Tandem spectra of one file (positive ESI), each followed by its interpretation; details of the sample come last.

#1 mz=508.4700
above 25% of base peak: m/z 60.0448 [C2H6NO+], 280.2630 [C18H34NO+]
5-25%: m/z 57.0703 [C4H9+], 71.0858 [C5H11+], 81.0700 [C6H9+], 85.1013 [C6H13+], 95.0855 [C7H11+], 109.1012 [C8H13+], 199.1692 [C12H23O2+], 200.1725, 223.1306, 262.2523 [C18H32N+], 263.2364 [C18H31O+], 298.2733 [C18H36NO2+]
Call: Probably Cer 32:1;O3, C32H63NO4, as [M+H-H2O]+. Estimated probability 0.77. Elutes at 6.2 min.

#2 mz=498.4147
above 25% of base peak: m/z 81.0701 [C6H9+], 87.0442 [C4H7O2+], 99.0441 [C5H7O2+], 101.0597 [C5H9O2+], 113.0597 [C6H9O2+], 119.0855 [C9H11+], 133.1012, 137.0961 [C9H13O+], 175.1119 [C12H15O+], 179.1067 [C11H15O2+], 193.1223 [C12H17O2+], 211.1329 [C12H19O3+]
5-25%: m/z 85.0649 [C5H9O+], 95.0856 [C7H11+]
Call: Ion formula probably C29H56NO5+. Another ion of the same compound would help confirm this. Estimated probability 0.58. Elutes at 6.1 min.

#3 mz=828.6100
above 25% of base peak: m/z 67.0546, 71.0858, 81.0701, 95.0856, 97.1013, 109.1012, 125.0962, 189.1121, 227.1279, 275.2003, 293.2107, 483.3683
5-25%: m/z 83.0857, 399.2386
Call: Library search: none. Formula: undetermined. Small ions: 109.1012 C8H13+, 97.1013 C7H13+, 95.0856 C7H11+, 83.0857 C6H11+, 81.0701 C6H9+, 71.0858 C5H11+, 67.0546 C5H7+. Elutes at 6.1 min.

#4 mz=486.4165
above 25% of base peak: m/z 95.0491 [C6H7O+], 111.0805 [C7H11O+], 153.0910 [C9H13O2+]
5-25%: m/z 69.0702 [C5H9+], 81.0701 [C6H9+], 93.0699 [C7H9+], 95.0855 [C7H11+], 97.1011 [C7H13+], 109.0648 [C7H9O+], 109.1013 [C8H13+], 113.0596 [C6H9O2+], 121.1010, 125.0960
below 5%: m/z 71.0858 [C5H11+]
Call: Ion formula probably C28H56NO5+. Estimated probability 0.59. Elutes at 6.2 min.

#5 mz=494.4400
above 25% of base peak: m/z 59.0496 [C3H7O+], 103.0754 [C5H11O2+]
5-25%: m/z 57.0704 [C4H9+], 69.0702 [C5H9+], 71.0858 [C5H11+], 81.0701 [C6H9+], 85.1013 [C6H13+], 87.0441 [C4H7O2+], 89.0597, 95.0855 [C7H11+], 133.1011, 135.1168, 147.1016 [C7H15O3+], 195.1380 [C12H19O2+]
Call: Likely formula C27H56O6 ([M+NH4]+, ion C27H60NO6+). Estimated probability 0.77. Elutes at 6.2 min.
Candidates for C27H56O6 [M+NH4]+, with the chance of each: 0.35 CCCCCCCCCCCCCCCCOCCOCCOCCOCCOCCOC | 0.03 CCCCCCCCCCCCCCCCOCC(COCCOCCOCCOC)OC (in silico) | 0.62 not listed

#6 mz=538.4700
above 25% of base peak: m/z 59.0496 [C3H7O+], 103.0754 [C5H11O2+], 147.1016 [C7H15O3+]
5-25%: m/z 57.0704 [C4H9+], 60.0449, 69.0702 [C5H9+], 71.0858 [C5H11+], 81.0700 [C6H9+], 83.0856 [C6H11+], 85.1013 [C6H13+], 87.0441 [C4H7O2+], 89.0597, 95.0854 [C7H11+], 282.2781 [C18H36NO+]
Call: Likely formula C29H60O7 ([M+NH4]+, ion C29H64NO7+). A better scan would help confirm this. Estimated probability 0.74. Elutes at 6.1 min.
Candidates for C29H60O7 [M+NH4]+, with the chance of each: 0.23 CCCCCCCCCCCCCCCOCC(C)OCC(C)OCCOCCOCCOCCO | 0.05 CCCCCCCCCCCCCCOCC(C)OCC(C)OCC(C)OCCOCCOCCO | 0.03 CCCCCCCCCCCCCOCC(C)OCC(C)OCC(C)OCC(C)OCCOCCO | 0.69 not listed

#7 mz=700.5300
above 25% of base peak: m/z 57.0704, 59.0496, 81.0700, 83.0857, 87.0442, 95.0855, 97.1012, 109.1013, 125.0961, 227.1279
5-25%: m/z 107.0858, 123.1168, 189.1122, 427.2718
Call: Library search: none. Formula candidates: C46H70NO4+ 0.35; C39H75NO7P+ 0.13. Small ions: 123.1168 C9H15+, 109.1013 C8H13+, 107.0858 C8H11+, 97.1012 C7H13+, 95.0855 C7H11+, 87.0442 C4H7O2+, 83.0857 C6H11+, 81.0700 C6H9+, 59.0496 C3H7O+, 57.0704 C4H9+. Elutes at 6.2 min.

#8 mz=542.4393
above 25% of base peak: m/z 81.0701 [C6H9+], 167.1068 [C10H15O2+], 191.1066 [C12H15O2+], 209.1173 [C12H17O3+]
5-25%: m/z 95.0854 [C7H11+], 99.0442 [C5H7O2+], 101.0598 [C5H9O2+], 109.1012 [C8H13+], 111.0806 [C7H11O+], 129.0544 [C6H9O3+], 149.0963 [C10H13O+], 163.1119 [C11H15O+], 227.1279 [C12H19O4+], 507.4037 [C31H55O5+ (H2O + NH3 lost)]
Call: Likely formula C31H56O6 ([M+NH4]+, ion C31H60NO6+). A better scan would help confirm this. Estimated probability 0.77. Elutes at 6.2 min.

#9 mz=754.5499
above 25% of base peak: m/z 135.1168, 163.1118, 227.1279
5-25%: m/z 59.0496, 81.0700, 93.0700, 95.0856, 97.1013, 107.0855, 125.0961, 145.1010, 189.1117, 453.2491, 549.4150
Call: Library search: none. Formula candidates: C42H76NO10+ 0.15. Small ions: 145.1010 C11H13+, 107.0855 C8H11+, 97.1013 C7H13+, 95.0856 C7H11+, 93.0700 C7H9+, 81.0700 C6H9+, 59.0496 C3H7O+. Elutes at 6.2 min.

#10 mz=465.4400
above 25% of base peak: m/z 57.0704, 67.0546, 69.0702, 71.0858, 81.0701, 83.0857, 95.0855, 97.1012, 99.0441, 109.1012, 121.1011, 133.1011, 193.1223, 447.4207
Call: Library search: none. Formula: undetermined. Small ions: 109.1012 C8H13+, 97.1012 C7H13+, 95.0855 C7H11+, 83.0857 C6H11+, 81.0701 C6H9+, 71.0858 C5H11+, 69.0702 C5H9+, 67.0546 C5H7+, 57.0704 C4H9+. Elutes at 6.1 min.

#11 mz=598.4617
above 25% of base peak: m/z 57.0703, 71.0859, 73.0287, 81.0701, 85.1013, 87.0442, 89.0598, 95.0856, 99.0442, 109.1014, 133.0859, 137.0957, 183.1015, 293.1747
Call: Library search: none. Formula: undetermined. Small ions: 109.1014 C8H13+, 95.0856 C7H11+, 89.0598 C4H9O2+, 87.0442 C4H7O2+, 85.1013 C6H13+, 81.0701 C6H9+, 73.0287 C3H5O2+, 71.0859 C5H11+, 57.0703 C4H9+. Elutes at 6.2 min.

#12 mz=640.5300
above 25% of base peak: m/z 57.0704 [C4H9+], 71.0859 [C5H11+], 85.1013 [C6H13+], 87.0442 [C4H7O2+], 89.0598, 133.0859
5-25%: m/z 59.0496 [C3H7O+], 81.0701 [C6H9+], 95.0855 [C7H11+], 109.1013 [C8H13+], 111.0805 [C7H11O+], 131.0703 [C6H11O3+], 177.1124, 183.1014 [C10H15O3+]
Call: Ion formula probably C41H70NO4+. Estimated probability 0.63. Elutes at 6.2 min.

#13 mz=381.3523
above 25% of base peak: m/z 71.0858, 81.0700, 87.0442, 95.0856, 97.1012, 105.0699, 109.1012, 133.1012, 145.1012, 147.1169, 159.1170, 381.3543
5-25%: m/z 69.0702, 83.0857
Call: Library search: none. Formula: undetermined. Small ions: 159.1170 C12H15+, 147.1169 C11H15+, 145.1012 C11H13+, 109.1012 C8H13+, 105.0699 C8H9+, 97.1012 C7H13+, 95.0856 C7H11+, 87.0442 C4H7O2+, 83.0857 C6H11+, 81.0700 C6H9+, 71.0858 C5H11+, 69.0702 C5H9+. Elutes at 6.1 min.

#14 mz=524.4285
above 25% of base peak: m/z 81.0700 [C6H9+], 85.0650 [C5H9O+], 95.0854 [C7H11+], 99.0441 [C5H7O2+], 101.0597 [C5H9O2+], 109.1012 [C8H13+], 113.0596 [C6H9O2+], 133.1011, 175.1117 [C12H15O+], 193.1220 [C12H17O2+], 211.1328 [C12H19O3+]
5-25%: m/z 93.0700 [C7H9+], 105.0699 [C8H9+], 151.1112 [C10H15O+]
Call: Likely formula C31H54O5 ([M+NH4]+, ion C31H58NO5+). Estimated probability 0.81. Elutes at 6.2 min.

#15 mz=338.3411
above 25% of base peak: m/z 57.0704 [C4H9+], 69.0702 [C5H9+], 71.0858 [C5H11+], 81.0700 [C6H9+], 83.0856 [C6H11+], 95.0856 [C7H11+], 97.1012 [C7H13+], 109.1012 [C8H13+], 111.1168 [C8H15+], 121.1013, 135.1167, 303.3042 [C22H39+ (H2O + NH3 lost)], 321.3140 [C22H41O+ (NH3 lost)], 338.3421 [precursor]
Call: Likely formula C22H43NO ([M+H]+, ion C22H44NO+). Estimated probability 0.94. Elutes at 6.2 min.

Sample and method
Organism: Homo sapiens
MS platform: Q Exactive
Study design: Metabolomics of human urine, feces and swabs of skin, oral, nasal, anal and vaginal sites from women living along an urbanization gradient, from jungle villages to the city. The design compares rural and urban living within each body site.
Run details: material: anal region; clinical group: healthy; extract: ethanol-water (9:1); method: C18 positive ESI, Q Exactive
Study: Amerindians UrbanizationGradient
